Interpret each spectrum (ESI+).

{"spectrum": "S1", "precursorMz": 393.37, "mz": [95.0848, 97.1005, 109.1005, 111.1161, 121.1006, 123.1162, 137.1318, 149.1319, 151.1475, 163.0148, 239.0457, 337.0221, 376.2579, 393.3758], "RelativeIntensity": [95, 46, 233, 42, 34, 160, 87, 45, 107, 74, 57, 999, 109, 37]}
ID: Low-mass fragments fit 151.1475 C11H19+, 137.1318 C10H17+, 123.1162 C9H15+, 109.1005 C8H13+, 95.0848 C7H11+. No confident formula. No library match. Elutes at 23.2 min.

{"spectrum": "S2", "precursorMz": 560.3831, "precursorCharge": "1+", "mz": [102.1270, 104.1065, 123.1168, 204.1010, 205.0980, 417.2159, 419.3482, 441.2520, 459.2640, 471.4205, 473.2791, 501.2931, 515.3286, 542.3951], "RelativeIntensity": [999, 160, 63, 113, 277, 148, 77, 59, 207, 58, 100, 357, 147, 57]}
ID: Low-mass fragments fit 123.1168 C9H15+, 104.1065 C5H14NO+, 102.1270 C6H16N+. Often a marker: 104.1065 (choline); isomers are possible. No confident formula. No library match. Elutes at 26.6 min.

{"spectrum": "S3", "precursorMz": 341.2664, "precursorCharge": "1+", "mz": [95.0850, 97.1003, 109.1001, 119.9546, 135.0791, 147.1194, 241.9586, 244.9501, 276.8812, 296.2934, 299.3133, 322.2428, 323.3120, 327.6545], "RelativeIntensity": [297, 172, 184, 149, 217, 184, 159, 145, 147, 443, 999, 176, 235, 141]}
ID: Low-mass fragments fit 109.1001 C8H13+, 97.1003 C7H13+, 95.0850 C7H11+. No confident formula. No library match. Elutes at 25.9 min.

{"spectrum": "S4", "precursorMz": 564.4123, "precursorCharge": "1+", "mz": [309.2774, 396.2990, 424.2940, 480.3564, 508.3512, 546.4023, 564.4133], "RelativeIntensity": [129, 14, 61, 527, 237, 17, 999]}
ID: No confident formula. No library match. Elutes at 24.4 min.

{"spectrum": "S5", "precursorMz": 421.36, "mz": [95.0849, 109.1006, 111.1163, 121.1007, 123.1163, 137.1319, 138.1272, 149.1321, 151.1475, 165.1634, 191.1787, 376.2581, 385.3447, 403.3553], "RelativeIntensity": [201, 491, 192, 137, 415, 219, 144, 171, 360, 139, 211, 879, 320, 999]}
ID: Low-mass fragments fit 151.1475 C11H19+, 137.1319 C10H17+, 123.1163 C9H15+, 109.1006 C8H13+, 95.0849 C7H11+. No confident formula. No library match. Elutes at 25.0 min.

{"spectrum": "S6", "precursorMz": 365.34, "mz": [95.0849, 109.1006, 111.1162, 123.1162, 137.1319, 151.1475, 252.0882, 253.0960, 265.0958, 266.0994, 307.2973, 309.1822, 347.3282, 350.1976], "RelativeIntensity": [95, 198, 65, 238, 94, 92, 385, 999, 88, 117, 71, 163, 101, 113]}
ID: Low-mass fragments fit 151.1475 C11H19+, 137.1319 C10H17+, 123.1162 C9H15+, 109.1006 C8H13+, 95.0849 C7H11+. No confident formula. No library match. Elutes at 24.8 min.

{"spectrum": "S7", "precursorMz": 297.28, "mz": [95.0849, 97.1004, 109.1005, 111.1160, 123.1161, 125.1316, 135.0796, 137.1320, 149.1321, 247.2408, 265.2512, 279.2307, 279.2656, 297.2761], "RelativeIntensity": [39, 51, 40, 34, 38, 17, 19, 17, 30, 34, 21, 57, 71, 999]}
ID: Low-mass fragments fit 123.1161 C9H15+, 111.1160 C8H15+, 109.1005 C8H13+, 97.1004 C7H13+, 95.0849 C7H11+. No confident formula. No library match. Elutes at 24.8 min.

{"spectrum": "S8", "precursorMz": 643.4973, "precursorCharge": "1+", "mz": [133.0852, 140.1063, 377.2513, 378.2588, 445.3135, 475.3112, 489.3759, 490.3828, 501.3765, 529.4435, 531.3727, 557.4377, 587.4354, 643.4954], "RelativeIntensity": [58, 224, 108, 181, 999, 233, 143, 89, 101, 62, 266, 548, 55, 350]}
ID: No confident formula. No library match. Elutes at 23.5 min.

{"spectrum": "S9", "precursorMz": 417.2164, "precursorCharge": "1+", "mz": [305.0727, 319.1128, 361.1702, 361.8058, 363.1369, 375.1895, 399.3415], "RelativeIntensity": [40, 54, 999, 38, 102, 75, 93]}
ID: No confident formula. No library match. Elutes at 26.6 min.

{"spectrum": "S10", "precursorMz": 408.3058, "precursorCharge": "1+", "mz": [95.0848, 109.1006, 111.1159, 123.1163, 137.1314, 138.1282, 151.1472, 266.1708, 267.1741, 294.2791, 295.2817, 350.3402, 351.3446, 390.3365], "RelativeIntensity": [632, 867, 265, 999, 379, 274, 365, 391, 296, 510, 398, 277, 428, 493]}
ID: Low-mass fragments fit 151.1472 C11H19+, 137.1314 C10H17+, 123.1163 C9H15+, 109.1006 C8H13+, 95.0848 C7H11+. No confident formula. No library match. Elutes at 25.0 min.

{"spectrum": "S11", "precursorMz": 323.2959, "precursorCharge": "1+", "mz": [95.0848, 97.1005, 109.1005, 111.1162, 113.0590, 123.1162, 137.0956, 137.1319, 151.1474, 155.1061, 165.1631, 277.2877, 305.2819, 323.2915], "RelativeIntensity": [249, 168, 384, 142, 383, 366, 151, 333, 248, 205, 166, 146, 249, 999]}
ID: Low-mass fragments fit 137.1319 C10H17+, 123.1162 C9H15+, 109.1005 C8H13+, 97.1005 C7H13+, 95.0848 C7H11+. No confident formula. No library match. Elutes at 25.2 min.

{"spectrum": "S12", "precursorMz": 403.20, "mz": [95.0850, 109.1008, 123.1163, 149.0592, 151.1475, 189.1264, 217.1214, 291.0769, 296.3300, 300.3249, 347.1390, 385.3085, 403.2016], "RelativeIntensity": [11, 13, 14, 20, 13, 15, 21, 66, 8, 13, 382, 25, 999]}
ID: No confident formula. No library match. Elutes at 26.3 min.

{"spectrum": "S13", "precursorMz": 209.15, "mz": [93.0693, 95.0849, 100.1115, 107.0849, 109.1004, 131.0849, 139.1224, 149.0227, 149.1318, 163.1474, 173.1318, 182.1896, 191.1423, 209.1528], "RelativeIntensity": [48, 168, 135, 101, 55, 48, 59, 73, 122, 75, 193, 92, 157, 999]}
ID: Low-mass fragments fit 139.1224 C8H15N2+, 100.1115 C6H14N+. No confident formula. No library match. Elutes at 24.2 min.

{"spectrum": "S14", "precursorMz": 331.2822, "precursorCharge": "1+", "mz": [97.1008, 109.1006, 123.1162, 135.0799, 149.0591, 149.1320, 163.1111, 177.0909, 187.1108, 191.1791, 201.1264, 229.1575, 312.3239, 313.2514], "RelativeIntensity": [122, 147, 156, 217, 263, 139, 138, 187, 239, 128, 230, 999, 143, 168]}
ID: Low-mass fragments fit 123.1162 C9H15+, 109.1006 C8H13+, 97.1008 C7H13+. No confident formula. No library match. Elutes at 25.5 min.

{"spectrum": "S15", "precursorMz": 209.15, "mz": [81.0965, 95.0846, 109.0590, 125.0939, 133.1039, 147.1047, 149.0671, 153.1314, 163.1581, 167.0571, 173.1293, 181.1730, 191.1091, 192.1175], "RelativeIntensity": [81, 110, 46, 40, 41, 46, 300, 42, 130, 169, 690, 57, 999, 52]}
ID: No confident formula. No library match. Elutes at 26.6 min.

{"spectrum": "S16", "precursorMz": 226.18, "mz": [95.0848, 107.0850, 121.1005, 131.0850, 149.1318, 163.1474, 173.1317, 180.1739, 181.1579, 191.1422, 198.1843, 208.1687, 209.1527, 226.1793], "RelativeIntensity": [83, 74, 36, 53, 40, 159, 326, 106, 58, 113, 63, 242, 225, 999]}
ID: Low-mass fragments fit 163.1474 C12H19+, 149.1318 C11H17+, 121.1005 C9H13+, 107.0850 C8H11+, 95.0848 C7H11+. No confident formula. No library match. Elutes at 26.1 min.

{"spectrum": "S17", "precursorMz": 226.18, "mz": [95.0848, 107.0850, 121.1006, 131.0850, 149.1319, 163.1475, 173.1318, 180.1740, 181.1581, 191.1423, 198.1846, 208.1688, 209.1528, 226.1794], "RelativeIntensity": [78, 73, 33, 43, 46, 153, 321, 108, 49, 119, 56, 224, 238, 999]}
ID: Low-mass fragments fit 163.1475 C12H19+, 149.1319 C11H17+, 121.1006 C9H13+, 107.0850 C8H11+, 95.0848 C7H11+. No confident formula. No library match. Elutes at 24.1 min.

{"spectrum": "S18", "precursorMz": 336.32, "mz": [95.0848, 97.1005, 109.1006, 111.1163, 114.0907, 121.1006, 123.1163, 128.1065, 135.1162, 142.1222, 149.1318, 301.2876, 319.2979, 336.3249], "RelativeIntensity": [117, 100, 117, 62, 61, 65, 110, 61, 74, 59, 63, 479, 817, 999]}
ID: Low-mass fragments fit 135.1162 C10H15+, 123.1163 C9H15+, 109.1006 C8H13+, 97.1005 C7H13+, 95.0848 C7H11+. No confident formula. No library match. Elutes at 24.6 min.

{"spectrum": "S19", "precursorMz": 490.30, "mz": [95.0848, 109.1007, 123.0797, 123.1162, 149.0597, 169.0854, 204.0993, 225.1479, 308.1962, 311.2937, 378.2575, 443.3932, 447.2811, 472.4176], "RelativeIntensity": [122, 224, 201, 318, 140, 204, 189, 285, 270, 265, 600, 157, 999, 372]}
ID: Low-mass fragments fit 123.1162 C9H15+, 109.1007 C8H13+, 95.0848 C7H11+. No confident formula. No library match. Elutes at 26.8 min.

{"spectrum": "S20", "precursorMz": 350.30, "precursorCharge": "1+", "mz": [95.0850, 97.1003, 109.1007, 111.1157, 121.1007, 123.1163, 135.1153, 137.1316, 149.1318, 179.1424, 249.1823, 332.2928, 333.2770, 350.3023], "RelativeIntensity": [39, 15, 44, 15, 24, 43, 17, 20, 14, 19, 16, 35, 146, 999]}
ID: Low-mass fragments fit 137.1316 C10H17+, 123.1163 C9H15+, 121.1007 C9H13+, 109.1007 C8H13+, 95.0850 C7H11+. No confident formula. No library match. Elutes at 25.8 min.

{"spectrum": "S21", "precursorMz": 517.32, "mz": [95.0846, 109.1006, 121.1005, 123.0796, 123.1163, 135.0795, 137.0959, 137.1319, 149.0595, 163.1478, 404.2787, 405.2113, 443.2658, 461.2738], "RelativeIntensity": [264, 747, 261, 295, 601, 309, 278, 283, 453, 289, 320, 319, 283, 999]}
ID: Low-mass fragments fit 163.1478 C12H19+, 137.1319 C10H17+, 137.0959 C9H13O+, 123.1163 C9H15+, 109.1006 C8H13+. No confident formula. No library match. Elutes at 26.8 min.

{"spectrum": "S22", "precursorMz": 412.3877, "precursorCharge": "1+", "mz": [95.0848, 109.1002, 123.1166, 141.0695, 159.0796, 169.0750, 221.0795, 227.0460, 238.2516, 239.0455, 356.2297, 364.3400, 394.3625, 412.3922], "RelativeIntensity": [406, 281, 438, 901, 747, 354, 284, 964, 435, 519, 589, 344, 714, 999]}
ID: Low-mass fragments fit 141.0695 C11H9+, 123.1166 C9H15+, 109.1002 C8H13+, 95.0848 C7H11+. No confident formula. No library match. Elutes at 24.2 min.

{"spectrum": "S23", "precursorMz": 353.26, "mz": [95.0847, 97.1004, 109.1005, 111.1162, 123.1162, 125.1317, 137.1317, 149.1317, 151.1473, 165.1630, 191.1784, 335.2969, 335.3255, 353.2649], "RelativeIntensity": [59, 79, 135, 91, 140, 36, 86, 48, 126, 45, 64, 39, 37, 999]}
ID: Low-mass fragments fit 151.1473 C11H19+, 137.1317 C10H17+, 123.1162 C9H15+, 111.1162 C8H15+, 109.1005 C8H13+. No confident formula. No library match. Elutes at 25.4 min.

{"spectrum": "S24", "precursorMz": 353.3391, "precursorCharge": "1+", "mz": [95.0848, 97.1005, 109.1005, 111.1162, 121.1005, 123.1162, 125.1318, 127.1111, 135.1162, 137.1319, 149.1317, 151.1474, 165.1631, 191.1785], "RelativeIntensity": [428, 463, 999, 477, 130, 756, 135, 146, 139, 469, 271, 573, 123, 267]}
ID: Low-mass fragments fit 151.1474 C11H19+, 137.1319 C10H17+, 123.1162 C9H15+, 111.1162 C8H15+, 109.1005 C8H13+. No confident formula. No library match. Elutes at 23.3 min.

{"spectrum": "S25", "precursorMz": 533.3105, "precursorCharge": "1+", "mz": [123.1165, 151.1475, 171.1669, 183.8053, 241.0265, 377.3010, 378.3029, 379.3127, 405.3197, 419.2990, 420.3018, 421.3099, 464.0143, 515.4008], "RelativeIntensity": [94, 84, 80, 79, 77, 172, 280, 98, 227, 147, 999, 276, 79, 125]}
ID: Low-mass fragments fit 151.1475 C11H19+, 123.1165 C9H15+. No confident formula. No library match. Elutes at 24.0 min.

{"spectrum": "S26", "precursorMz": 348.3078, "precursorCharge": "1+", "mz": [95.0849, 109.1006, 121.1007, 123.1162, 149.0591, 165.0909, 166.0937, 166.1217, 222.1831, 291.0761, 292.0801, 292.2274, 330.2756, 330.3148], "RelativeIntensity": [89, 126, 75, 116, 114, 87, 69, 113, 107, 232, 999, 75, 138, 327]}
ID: Low-mass fragments fit 123.1162 C9H15+, 121.1007 C9H13+, 109.1006 C8H13+, 95.0849 C7H11+. No confident formula. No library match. Elutes at 25.7 min.

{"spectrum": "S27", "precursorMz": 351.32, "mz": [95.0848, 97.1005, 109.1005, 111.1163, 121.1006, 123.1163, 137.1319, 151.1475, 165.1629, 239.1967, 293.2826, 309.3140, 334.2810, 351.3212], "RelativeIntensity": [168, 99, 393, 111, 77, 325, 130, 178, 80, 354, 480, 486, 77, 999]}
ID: Low-mass fragments fit 151.1475 C11H19+, 137.1319 C10H17+, 123.1163 C9H15+, 109.1005 C8H13+, 95.0848 C7H11+. No confident formula. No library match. Elutes at 25.4 min.

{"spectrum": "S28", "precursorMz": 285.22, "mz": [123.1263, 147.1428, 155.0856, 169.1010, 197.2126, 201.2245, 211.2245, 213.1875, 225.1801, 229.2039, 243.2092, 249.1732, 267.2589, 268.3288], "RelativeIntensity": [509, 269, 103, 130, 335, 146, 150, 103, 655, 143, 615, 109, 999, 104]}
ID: Low-mass fragments fit 169.1010 C13H13+, 155.0856 C12H11+. No confident formula. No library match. Elutes at 24.3 min.

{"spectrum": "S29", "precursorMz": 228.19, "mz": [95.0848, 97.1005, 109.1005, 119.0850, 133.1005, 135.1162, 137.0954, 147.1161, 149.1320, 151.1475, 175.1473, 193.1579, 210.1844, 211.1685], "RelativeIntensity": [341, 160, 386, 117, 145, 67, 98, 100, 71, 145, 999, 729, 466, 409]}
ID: No confident formula. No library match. Elutes at 23.9 min.

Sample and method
Organism or sample type: Homo sapiens
MS platform: LTQ Orbitrap Velos
Treatment: icMERS-CoV infection
Time: 48 h
Extract: MPLEx chloroform phase (lipids)
Method: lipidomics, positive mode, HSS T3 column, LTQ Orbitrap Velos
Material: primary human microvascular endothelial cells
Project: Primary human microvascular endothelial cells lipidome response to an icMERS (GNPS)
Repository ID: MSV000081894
